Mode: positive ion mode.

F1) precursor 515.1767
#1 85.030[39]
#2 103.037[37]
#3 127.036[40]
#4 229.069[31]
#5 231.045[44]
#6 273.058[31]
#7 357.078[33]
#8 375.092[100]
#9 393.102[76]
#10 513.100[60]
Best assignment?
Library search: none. No confident formula. RT = 186 s

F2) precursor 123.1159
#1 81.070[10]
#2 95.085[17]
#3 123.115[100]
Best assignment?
Composition C9H15+; not identified further. This scan alone may not settle the call. Confidence 0.90. RT = 318 s.
Peak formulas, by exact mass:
- 123.115: precursor
- 95.085: C7H11+
- 81.070: C6H9+

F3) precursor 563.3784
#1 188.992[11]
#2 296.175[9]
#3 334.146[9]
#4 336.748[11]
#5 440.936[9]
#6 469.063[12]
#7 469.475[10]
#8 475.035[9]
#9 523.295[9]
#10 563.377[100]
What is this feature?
Composition C27H56NaO10+; not identified further. Another ion of the same compound would help confirm this. RT = 321 s

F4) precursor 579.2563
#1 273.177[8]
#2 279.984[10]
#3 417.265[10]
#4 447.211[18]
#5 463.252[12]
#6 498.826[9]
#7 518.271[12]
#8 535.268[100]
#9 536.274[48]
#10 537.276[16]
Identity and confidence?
Tentative composition C31H40NaO9+. Confidence 0.57. RT = 530 s.
Peak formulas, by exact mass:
- 535.268: C30H40NaO7+
- 447.211: C26H32NaO5+
- 417.265: C25H37O5+

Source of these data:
Organism or sample type: Citrus sinensis
Instrument: maXis 4G
Study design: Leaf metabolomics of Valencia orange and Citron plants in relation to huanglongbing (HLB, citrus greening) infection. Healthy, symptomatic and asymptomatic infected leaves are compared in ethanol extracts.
Strain: Valencia orange
Material: leaf
Extract: ethanol
Project: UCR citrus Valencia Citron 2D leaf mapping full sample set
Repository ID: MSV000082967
